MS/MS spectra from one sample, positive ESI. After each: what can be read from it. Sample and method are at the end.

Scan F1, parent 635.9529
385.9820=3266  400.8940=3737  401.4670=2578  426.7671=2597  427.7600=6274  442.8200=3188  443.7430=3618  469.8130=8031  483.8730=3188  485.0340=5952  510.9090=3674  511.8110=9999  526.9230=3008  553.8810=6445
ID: Reads as inorganic or metal-containing ion. Confidence 0.65. RT = 1594 s

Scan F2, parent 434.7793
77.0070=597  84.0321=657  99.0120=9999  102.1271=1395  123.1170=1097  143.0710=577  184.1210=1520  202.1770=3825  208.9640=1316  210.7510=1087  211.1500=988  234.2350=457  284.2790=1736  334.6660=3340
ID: No formula scored well. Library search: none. RT = 1580 s

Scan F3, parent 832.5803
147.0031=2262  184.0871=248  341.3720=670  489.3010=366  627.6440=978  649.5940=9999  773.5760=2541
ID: Likely formula C46H84NO8P ([M+Na]+, ion C46H84NNaO8P+). Likely class: Glycerophospholipids. This scan alone may not settle the call. Confidence 0.86. RT = 1586 s.
Fragment ions: 627.6440 = C44H83O+

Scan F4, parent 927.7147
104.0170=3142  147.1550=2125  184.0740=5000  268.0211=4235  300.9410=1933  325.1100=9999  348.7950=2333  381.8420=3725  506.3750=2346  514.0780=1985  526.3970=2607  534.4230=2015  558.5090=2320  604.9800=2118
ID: Likely the lipid PC 44:4;O (C52H96NO9P, [M+NH4]+). RT = 1590 s

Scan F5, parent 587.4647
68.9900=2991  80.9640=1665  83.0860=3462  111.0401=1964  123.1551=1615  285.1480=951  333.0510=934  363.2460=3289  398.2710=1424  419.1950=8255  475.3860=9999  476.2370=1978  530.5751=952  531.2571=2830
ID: Best ion formula, uncertain: C35H64NaO5+. Another ion of the same compound would help confirm this. RT = 1569 s

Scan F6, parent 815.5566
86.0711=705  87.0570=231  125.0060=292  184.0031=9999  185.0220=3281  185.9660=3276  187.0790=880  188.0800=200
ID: Best ion formula, uncertain: C46H81NaO8P+. Another ion of the same compound would help confirm this. RT = 1591 s

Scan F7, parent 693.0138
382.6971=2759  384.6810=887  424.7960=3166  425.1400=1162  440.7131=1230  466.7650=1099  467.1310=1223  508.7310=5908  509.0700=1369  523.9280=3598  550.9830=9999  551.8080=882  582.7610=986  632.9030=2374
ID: Reads as inorganic or metal-containing ion. Confidence 0.65. RT = 1594 s

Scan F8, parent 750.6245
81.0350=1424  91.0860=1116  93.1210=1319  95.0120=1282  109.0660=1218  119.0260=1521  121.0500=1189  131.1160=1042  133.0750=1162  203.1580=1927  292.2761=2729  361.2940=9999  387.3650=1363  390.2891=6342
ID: Best ion formula, uncertain: C45H84NO7+. RT = 1581 s

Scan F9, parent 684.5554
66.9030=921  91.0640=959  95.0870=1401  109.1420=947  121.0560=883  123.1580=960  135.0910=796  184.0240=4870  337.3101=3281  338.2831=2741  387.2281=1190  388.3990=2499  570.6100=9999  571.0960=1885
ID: Best ion formula, uncertain: C43H74NO5+. RT = 1594 s

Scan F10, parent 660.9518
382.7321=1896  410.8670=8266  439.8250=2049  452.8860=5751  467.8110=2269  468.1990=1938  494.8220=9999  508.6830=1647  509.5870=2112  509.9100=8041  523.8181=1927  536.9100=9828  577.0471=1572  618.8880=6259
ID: Reads as inorganic or metal-containing ion. Confidence 0.65. RT = 1575 s

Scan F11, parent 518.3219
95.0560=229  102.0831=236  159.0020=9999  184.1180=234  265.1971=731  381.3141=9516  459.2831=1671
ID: Ion formula C24H50NNaO7P+; adduct and structure open. Likely class: Glycerophospholipids. Another ion of the same compound would help confirm this. Confidence 0.97. RT = 1569 s.
Fragment ions: 459.2831 = C22H45NaO6P+

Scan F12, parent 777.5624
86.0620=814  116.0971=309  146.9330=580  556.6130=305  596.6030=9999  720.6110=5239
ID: Best ion formula, uncertain: C45H79NO7P+. What was isolated is the M+1 isotope of that ion. RT = 1598 s

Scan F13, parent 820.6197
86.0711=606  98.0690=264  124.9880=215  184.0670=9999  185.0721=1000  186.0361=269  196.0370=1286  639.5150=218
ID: Best ion formula, uncertain: C48H87NO7P+. Some main peaks are unassigned, so the spectrum may be mixed. RT = 1584 s

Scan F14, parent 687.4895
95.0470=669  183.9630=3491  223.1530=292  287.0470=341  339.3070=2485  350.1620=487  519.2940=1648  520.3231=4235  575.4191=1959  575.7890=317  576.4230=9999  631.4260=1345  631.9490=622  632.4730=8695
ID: Neutral losses: C4H8 to 631.4260. Formula candidates: C35H67N4O9+ (score 0.08, explains 61%). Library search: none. RT = 1597 s

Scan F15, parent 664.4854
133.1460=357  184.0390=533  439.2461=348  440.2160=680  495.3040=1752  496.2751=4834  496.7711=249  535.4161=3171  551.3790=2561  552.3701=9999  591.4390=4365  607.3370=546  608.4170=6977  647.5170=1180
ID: Best ion formula, uncertain: C42H67NO3P+. Another ion of the same compound would help confirm this. RT = 1574 s

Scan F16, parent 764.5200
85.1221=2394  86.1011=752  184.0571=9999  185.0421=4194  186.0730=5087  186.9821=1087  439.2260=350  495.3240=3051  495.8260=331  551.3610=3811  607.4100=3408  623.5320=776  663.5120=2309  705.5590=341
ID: Likely the lipid PE 36:3 (C41H76NO8P, [M+Na]+). Confidence 0.74. RT = 1597 s.
Fragment ions: 186.0730 = C6H13NNaO4+; 185.0421 = C6H10NaO5+; 184.0571 = C6H11NNaO4+

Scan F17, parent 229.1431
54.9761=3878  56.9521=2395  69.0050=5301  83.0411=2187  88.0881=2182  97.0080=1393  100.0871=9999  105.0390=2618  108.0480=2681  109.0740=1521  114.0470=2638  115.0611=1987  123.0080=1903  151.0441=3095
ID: No formula scored well. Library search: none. RT = 1593 s

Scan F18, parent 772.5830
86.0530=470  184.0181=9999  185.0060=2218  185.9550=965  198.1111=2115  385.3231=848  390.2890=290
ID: Best ion formula, uncertain: C43H83NO8P+. This scan alone may not settle the call. Some main peaks are unassigned, so the spectrum may be mixed. RT = 1578 s

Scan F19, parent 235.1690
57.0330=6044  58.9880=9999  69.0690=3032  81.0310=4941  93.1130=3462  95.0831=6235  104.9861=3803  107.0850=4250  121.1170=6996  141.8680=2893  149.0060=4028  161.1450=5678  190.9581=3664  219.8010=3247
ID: Best ion formula, uncertain: C15H23O2+. Some main peaks are unassigned, so the spectrum may be mixed. RT = 1583 s

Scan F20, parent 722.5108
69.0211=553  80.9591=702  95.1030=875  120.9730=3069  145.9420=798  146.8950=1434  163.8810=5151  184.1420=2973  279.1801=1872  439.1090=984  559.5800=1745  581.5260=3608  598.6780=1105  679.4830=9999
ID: Best ion formula, uncertain: C39H74NNaO7P+. Another ion of the same compound would help confirm this. Some main peaks are unassigned, so the spectrum may be mixed. RT = 1591 s

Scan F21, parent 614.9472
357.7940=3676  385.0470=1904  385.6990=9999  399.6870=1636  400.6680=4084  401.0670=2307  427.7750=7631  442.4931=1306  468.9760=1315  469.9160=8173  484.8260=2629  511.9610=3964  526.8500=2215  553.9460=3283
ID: Reads as inorganic or metal-containing ion. Confidence 0.65. RT = 1594 s

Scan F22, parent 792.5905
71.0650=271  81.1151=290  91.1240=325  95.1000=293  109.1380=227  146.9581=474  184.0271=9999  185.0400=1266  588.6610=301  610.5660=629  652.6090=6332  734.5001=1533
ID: Best ion formula, uncertain: C46H83NO7P+. RT = 1591 s.
Fragment ions: 184.0271 = C8H9O3P+•

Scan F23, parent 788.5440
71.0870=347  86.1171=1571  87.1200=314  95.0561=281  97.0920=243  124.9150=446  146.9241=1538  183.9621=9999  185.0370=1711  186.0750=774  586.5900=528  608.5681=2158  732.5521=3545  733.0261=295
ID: Best ion formula, uncertain: C42H79NO10P+. RT = 1577 s

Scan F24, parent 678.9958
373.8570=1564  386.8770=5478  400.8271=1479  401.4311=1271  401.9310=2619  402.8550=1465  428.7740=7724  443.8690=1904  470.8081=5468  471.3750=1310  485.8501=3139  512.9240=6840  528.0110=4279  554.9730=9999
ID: Reads as inorganic or metal-containing ion. Confidence 0.65. RT = 1597 s

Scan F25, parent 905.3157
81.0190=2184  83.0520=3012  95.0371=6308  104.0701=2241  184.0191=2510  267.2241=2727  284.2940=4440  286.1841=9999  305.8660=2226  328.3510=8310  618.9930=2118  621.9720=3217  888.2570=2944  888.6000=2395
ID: No formula scored well. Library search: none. RT = 1597 s

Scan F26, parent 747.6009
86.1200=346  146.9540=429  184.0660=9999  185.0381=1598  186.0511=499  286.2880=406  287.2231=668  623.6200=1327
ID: Best ion formula, uncertain: C41H84N2O7P+. Another ion of the same compound would help confirm this. RT = 1591 s

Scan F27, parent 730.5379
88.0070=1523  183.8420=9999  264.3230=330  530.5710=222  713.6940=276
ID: Best ion formula, uncertain: C40H77NO8P+. Some main peaks are unassigned, so the spectrum may be mixed. RT = 1586 s

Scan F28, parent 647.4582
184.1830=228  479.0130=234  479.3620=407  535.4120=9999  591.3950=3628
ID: Neutral losses: C4H8 to 591.3950. Formula candidates: C42H64O3P+ (score 0.67, explains 76%). If right, neutral C42H63O3P, [M+H]+. If C42H64O3P+: fragment formulas: 591.3950 C38H56O3P+, 479.3620 C29H52O3P+. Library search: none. RT = 1593 s

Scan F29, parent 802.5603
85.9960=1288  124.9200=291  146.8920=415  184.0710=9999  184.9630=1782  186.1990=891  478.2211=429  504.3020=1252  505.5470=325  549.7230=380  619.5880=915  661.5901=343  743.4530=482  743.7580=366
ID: Best ion formula, uncertain: C43H81NO10P+. RT = 1590 s

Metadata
Organism or sample type: Homo sapiens
Instrument: Orbitrap Eclipse
Preparation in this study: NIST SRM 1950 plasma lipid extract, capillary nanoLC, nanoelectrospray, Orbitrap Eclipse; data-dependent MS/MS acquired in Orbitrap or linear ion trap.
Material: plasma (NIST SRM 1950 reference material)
Method: MS/MS in quadrupole linear ion trap
Project: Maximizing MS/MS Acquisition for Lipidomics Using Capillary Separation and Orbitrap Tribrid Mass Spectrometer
Keywords: lipidomics, nanoLC, tribrid instrument
